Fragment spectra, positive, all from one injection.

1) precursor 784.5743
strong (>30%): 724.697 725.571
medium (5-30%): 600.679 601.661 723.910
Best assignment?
Tentative composition C42H82NNaO8P+. What was isolated is the M+2 isotope of that ion. Observed at 56.1 min.

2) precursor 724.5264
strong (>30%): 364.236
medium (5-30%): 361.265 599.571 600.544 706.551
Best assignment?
Tentative composition C41H75NO7P+. Estimated probability 0.78. Observed at 56.1 min.

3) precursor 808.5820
strong (>30%): 146.982 [C2H5NaO4P+] 603.535 [C39H71O4+] 625.516
medium (5-30%): 184.073 265.253 [C18H33O+] 467.254 [C23H41NaO6P+] 749.509 [C41H75NaO8P+ (loss of C3H9N)] 808.583 [C44H84NNaO8P+ (precursor)]
Annotation?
Tentatively the lipid PC 36:2 (C44H84NO8P, [M+Na]+). This scan alone may not settle the call. Estimated probability 0.64. Observed at 56.1 min.

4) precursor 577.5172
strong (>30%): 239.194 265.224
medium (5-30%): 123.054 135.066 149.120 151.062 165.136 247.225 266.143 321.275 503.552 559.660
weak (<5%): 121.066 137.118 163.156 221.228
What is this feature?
Ion formula C37H69O4+; adduct and structure open. This scan alone may not settle the call. Observed at 56.2 min.

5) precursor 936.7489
strong (>30%): 95.085 [C7H11+] 121.101 [C9H13+] 277.216 [C18H29O2+] 295.226 [C18H31O3+] 313.273 [C19H37O3+]
medium (5-30%): 91.054 [C7H7+] 93.069 [C7H9+] 97.101 [C7H13+] 105.070 [C8H9+] 107.085 [C8H11+] 109.101 [C8H13+] 113.096 [C7H13O+] 119.086 [C9H11+] 123.117 [C9H15+] 133.101 [C10H13+] 135.117 [C10H15+] 139.112 [C9H15O+] 141.127 [C9H17O+] 147.117 [C11H15+] 149.096 [C10H13O+] 151.112 [C10H15O+] 161.132 [C12H17+] 163.112 [C11H15O+] 165.127 [C11H17O+] 179.143 [C12H19O+] 241.195 [C18H25+] 259.205 [C18H27O+] 351.253 [C21H35O4+]
Best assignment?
Tentative composition C55H102NO10+. Observed at 56.2 min.

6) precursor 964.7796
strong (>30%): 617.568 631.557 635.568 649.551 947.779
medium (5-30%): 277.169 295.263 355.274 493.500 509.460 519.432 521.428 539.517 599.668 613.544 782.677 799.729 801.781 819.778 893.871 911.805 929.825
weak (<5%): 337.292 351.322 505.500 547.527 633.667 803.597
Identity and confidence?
Tentative composition C57H106NO10+. This scan alone may not settle the call. Observed at 56.3 min.

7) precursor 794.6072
strong (>30%): 183.993 653.647 [C45H83NO+•]
medium (5-30%): 652.724
weak (<5%): 651.711 734.634
What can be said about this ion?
Tentative composition C46H85NO7P+. This scan alone may not settle the call. Estimated probability 0.53. Observed at 56.4 min.

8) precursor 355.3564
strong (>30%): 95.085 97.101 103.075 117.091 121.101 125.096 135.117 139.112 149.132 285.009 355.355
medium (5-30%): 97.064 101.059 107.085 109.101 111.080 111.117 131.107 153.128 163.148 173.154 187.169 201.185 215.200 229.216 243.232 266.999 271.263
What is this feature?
Small ions: 173.154 C10H21O2+, 153.128 C10H17O+, 149.132 C11H17+, 139.112 C9H15O+, 135.117 C10H15+, 131.107 C7H15O2+, 125.096 C8H13O+, 121.101 C9H13+, 117.091 C6H13O2+, 111.117 C8H15+, 111.080 C7H11O+, 109.101 C8H13+, 107.085 C8H11+, 103.075 C5H11O2+, 101.059 C5H9O2+, 97.101 C7H13+, 97.064 C6H9O+, 95.085 C7H11+. No formula scored well. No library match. Observed at 56.4 min.

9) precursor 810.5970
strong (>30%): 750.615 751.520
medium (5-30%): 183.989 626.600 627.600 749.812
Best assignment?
Likely the lipid PC 38:4 (C46H84NO8P, [M+H]+). Estimated probability 0.82. Observed at 56.5 min.

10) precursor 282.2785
strong (>30%): 247.242 [C18H31+ (loss of H2O + NH3)] 265.252 [C18H33O+ (loss of NH3)] 282.279 [C18H36NO+ (precursor)]
medium (5-30%): 95.085 [C7H11+ (loss of C11H25NO)] 97.101 [C7H13+ (loss of C11H23NO)] 100.075 [C5H10NO+ (loss of C13H26)] 109.101 [C8H13+ (loss of C10H23NO)] 111.080 [C7H11O+ (loss of C11H25N)] 111.117 [C8H15+ (loss of C10H21NO)] 114.091 [C6H12NO+ (loss of C12H24)] 121.101 [C9H13+ (loss of C9H23NO)] 128.107 [C7H14NO+ (loss of C11H22)] 135.117 [C10H15+ (loss of C8H21NO)] 139.112 [C9H15O+ (loss of C9H21N)] 142.123 [C8H16NO+ (loss of C10H20)] 149.132 [C11H17+ (loss of C7H19NO)] 163.148
weak (<5%): 123.117 [C9H15+ (loss of C9H21NO)] 125.096 [C8H13O+ (loss of C10H23N)] 125.132 [C9H17+ (loss of C9H19NO)] 153.127 [C10H17O+ (loss of C8H19N)] 156.138 [C9H18NO+ (loss of C9H18)] 170.154 [C10H20NO+ (loss of C8H16)] 177.164 184.170 [C11H22NO+ (loss of C7H14)] 191.180 198.185 [C12H24NO+ (loss of C6H12)] 212.201 [C13H26NO+ (loss of C5H10)]
Identity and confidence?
Tentatively the lipid FA 18:1 amide (C18H35NO, [M+H]+). Estimated probability 0.61. Observed at 56.7 min.

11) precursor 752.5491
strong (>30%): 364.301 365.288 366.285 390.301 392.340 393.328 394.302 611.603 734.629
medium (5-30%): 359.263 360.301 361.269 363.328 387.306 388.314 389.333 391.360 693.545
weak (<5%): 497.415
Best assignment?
Tentative composition C43H77NO7P+. What was isolated is the M+2 isotope of that ion. Observed at 56.7 min.

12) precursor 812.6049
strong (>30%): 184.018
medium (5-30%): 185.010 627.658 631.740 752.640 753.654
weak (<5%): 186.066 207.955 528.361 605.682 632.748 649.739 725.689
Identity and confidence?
Tentative composition C46H85NO8P+. What was isolated is the M+2 isotope of that ion. Observed at 56.8 min.

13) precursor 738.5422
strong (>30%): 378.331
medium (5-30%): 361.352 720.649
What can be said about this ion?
Ion formula C42H77NO7P+; adduct and structure open. This scan alone may not settle the call. Observed at 56.9 min.

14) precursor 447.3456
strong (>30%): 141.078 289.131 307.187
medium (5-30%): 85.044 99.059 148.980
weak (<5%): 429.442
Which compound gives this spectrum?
Tentative composition C28H47O4+. This scan alone may not settle the call. Some main peaks are unassigned, so the spectrum may be mixed. Observed at 57.0 min.

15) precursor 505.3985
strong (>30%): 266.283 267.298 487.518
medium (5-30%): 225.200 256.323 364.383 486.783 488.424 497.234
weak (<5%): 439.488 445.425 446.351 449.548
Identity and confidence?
Tentative composition C30H53N2O4+. This scan alone may not settle the call. Observed at 57.0 min.

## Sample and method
Sample origin: Homo sapiens
Instrument: LTQ Orbitrap Velos
This injection: treatment: MERS-CoV delta35 mutant infection; time: 18 hours; material: Calu-3 2B4 cells; method: lipidomics, positive mode
Title: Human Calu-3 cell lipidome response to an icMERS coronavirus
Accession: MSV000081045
